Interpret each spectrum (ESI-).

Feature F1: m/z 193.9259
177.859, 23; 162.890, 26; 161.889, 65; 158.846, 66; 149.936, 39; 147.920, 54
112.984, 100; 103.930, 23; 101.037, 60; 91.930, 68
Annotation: Reads as inorganic or metal-containing ion. (p = 0.80) The spectrum may be mixed. Eluted at 32.9 min. Collision energy 21.5.

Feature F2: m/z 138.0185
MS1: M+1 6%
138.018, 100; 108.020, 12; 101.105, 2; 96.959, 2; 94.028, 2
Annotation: Reads as inorganic or metal-containing ion. A better scan would help confirm this. (p = 0.78). Eluted at 32.8 min. Collision energy 21.5.

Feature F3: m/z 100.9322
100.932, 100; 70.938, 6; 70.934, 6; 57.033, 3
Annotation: Reads as inorganic or metal-containing ion. A better scan would help confirm this. (p = 0.78). Eluted at 32.8 min. Collision energy 21.5.

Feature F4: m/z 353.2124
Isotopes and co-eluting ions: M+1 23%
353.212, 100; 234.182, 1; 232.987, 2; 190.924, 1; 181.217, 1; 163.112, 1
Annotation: Ion formula probably C23H29O3-. A better scan would help confirm this. Eluted at 32.8 min. Collision energy 21.5.

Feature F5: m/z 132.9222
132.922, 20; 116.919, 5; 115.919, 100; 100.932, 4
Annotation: Reads as inorganic or metal-containing ion. A better scan would help confirm this. (p = 0.78). Eluted at 32.8 min. Collision energy 21.5.

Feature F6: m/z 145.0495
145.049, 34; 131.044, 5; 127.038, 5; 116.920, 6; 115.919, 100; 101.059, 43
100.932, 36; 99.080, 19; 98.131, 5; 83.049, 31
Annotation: Reads as inorganic or metal-containing ion. A better scan would help confirm this. (p = 0.78) The spectrum may be mixed. Eluted at 32.8 min. Collision energy 21.5.

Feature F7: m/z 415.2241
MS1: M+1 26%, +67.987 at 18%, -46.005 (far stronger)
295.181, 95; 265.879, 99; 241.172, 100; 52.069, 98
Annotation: Ion formula probably C23H31N2O5-. A better scan would help confirm this. Some main peaks are unassigned, so the spectrum may be mixed. Eluted at 32.8 min. Collision energy 21.5.

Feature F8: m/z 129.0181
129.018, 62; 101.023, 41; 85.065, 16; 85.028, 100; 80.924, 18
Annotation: Reads as inorganic or metal-containing ion. A better scan would help confirm this. (p = 0.78) The spectrum may be mixed. Eluted at 32.8 min. Collision energy 21.5.

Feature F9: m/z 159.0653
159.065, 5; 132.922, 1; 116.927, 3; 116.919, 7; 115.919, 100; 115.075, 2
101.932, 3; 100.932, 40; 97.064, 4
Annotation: Reads as inorganic or metal-containing ion. (p = 0.80) The spectrum may be mixed. Eluted at 32.9 min. Collision energy 21.5.

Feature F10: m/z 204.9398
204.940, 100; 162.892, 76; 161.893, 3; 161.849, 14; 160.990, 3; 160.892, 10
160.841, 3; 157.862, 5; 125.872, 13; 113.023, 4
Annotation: Reads as inorganic or metal-containing ion. (p = 0.80). Eluted at 32.8 min. Collision energy 21.5.

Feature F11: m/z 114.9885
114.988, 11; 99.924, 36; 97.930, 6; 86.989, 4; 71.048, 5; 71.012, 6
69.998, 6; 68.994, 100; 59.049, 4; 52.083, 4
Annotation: Reads as inorganic or metal-containing ion. A better scan would help confirm this. (p = 0.78) The spectrum may be mixed. Eluted at 32.8 min. Collision energy 21.5.

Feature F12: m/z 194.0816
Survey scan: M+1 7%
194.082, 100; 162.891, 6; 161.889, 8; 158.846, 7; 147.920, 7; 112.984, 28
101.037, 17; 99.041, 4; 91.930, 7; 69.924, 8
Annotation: Reads as inorganic or metal-containing ion. A better scan would help confirm this. (p = 0.78). Eluted at 32.8 min. Collision energy 21.5.

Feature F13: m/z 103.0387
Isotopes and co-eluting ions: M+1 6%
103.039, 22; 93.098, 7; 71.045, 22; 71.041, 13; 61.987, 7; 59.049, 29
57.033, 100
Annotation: Losses from the precursor: CO2 to 59.049, CH2O2 to 57.033. Formula: undetermined. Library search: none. Eluted at 32.8 min. Collision energy 21.5.

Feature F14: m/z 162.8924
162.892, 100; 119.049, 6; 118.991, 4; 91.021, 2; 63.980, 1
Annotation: Reads as inorganic or metal-containing ion. A better scan would help confirm this. (p = 0.78). Eluted at 32.9 min. Collision energy 21.5.

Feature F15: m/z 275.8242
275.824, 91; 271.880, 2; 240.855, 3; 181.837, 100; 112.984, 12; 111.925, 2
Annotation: Reads as inorganic or metal-containing ion. A better scan would help confirm this. (p = 0.78). Eluted at 32.8 min. Collision energy 21.5.

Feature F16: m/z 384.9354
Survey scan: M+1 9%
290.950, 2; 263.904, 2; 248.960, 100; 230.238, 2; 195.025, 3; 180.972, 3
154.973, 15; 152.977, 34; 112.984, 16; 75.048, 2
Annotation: Reads as inorganic or metal-containing ion. (p = 0.80). Eluted at 32.8 min. Collision energy 21.5.

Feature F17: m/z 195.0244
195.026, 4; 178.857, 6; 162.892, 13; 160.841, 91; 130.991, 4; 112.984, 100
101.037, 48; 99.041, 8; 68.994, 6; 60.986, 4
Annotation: Reads as inorganic or metal-containing ion. (p = 0.80). Eluted at 32.8 min. Collision energy 21.5.

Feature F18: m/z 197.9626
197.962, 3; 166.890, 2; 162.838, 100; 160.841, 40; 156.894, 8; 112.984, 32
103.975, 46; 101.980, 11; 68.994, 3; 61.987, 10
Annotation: Reads as inorganic or metal-containing ion. (p = 0.80) The spectrum may be mixed. Eluted at 32.8 min. Collision energy 21.5.

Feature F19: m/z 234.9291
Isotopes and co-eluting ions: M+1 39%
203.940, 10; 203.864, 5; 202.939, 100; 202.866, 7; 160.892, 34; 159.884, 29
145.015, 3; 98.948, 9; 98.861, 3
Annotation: Reads as inorganic or metal-containing ion. (p = 0.80). Eluted at 32.8 min. Collision energy 21.5.

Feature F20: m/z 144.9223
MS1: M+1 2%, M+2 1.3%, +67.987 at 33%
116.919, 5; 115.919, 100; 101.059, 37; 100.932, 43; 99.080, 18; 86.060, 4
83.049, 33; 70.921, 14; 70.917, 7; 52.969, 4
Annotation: Reads as inorganic or metal-containing ion. (p = 0.80). Eluted at 32.7 min. Collision energy 21.5.

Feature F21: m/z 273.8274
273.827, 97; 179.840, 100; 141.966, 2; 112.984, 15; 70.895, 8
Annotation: Reads as inorganic or metal-containing ion. A better scan would help confirm this. (p = 0.78). Eluted at 32.8 min. Collision energy 21.5.

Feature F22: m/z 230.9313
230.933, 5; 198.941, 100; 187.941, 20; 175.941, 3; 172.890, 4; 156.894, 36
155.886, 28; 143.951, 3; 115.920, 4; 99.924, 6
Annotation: Reads as inorganic or metal-containing ion. (p = 0.80). Eluted at 32.9 min. Collision energy 21.5.

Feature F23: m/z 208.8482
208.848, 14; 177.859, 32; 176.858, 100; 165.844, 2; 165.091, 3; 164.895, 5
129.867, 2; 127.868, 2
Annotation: Reads as inorganic or metal-containing ion. (p = 0.80). Eluted at 32.8 min. Collision energy 21.5.

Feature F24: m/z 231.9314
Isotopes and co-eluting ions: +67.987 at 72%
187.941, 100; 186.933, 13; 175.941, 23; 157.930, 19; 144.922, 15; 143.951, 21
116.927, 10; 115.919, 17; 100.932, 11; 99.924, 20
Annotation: Reads as inorganic or metal-containing ion. (p = 0.80). Eluted at 32.9 min. Collision energy 21.5.

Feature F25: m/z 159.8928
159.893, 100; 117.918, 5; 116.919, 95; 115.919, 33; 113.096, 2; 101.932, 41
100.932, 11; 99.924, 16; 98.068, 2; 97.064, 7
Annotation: Reads as inorganic or metal-containing ion. (p = 0.80) The spectrum may be mixed. Eluted at 32.8 min. Collision energy 21.5.

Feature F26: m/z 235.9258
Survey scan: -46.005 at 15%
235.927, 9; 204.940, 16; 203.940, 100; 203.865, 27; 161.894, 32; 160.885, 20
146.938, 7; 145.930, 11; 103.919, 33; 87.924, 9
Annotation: Reads as inorganic or metal-containing ion. (p = 0.80). Eluted at 32.8 min. Collision energy 21.5.

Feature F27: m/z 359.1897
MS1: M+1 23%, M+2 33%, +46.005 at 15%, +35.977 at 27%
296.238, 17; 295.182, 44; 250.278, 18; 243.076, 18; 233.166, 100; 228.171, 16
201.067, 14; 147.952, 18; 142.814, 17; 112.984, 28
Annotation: Tentative formulas, best first: C21H28ClN2O- (score 0.29, explains 31%). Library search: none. Eluted at 32.8 min. Collision energy 21.5.

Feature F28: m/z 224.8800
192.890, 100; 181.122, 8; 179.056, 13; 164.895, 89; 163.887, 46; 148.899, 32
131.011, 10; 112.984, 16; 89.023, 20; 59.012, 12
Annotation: Reads as inorganic or metal-containing ion. (p = 0.80) The spectrum may be mixed. Eluted at 32.8 min. Collision energy 21.5.

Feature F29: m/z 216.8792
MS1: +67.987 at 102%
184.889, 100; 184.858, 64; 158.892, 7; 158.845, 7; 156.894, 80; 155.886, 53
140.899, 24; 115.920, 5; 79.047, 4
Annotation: Reads as inorganic or metal-containing ion. (p = 0.80). Eluted at 32.8 min. Collision energy 21.5.

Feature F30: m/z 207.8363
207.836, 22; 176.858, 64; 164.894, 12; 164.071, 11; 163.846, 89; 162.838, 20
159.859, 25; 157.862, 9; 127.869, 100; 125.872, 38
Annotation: Reads as inorganic or metal-containing ion. (p = 0.80) The spectrum may be mixed. Eluted at 32.8 min. Collision energy 21.5.

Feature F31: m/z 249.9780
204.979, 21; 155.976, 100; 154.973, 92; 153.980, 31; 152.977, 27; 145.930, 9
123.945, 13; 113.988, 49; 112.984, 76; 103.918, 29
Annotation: Reads as inorganic or metal-containing ion. (p = 0.80) The spectrum may be mixed. Eluted at 32.7 min. Collision energy 21.5.

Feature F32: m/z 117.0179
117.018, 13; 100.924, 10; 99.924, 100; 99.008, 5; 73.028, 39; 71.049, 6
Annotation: Reads as inorganic or metal-containing ion. (p = 0.80) The spectrum may be mixed. Eluted at 32.8 min. Collision energy 21.5.

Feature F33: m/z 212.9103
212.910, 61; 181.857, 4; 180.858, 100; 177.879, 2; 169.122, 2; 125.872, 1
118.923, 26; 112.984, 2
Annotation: Reads as inorganic or metal-containing ion. (p = 0.80) The spectrum may be mixed. Eluted at 32.8 min. Collision energy 21.5.

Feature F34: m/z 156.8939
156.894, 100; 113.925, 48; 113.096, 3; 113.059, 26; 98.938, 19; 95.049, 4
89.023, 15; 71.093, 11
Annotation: Reads as inorganic or metal-containing ion. (p = 0.80) The spectrum may be mixed. Eluted at 32.8 min. Collision energy 21.5.

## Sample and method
Species: Solanum lycopersicum
MS platform: Thermo Q Exactive Plus Orbitrap
Strain: Moneymaker
Material: roots
Treatment: hypoxia (48 h waterlogging)
Method: C30 reversed phase, negative mode
Extract: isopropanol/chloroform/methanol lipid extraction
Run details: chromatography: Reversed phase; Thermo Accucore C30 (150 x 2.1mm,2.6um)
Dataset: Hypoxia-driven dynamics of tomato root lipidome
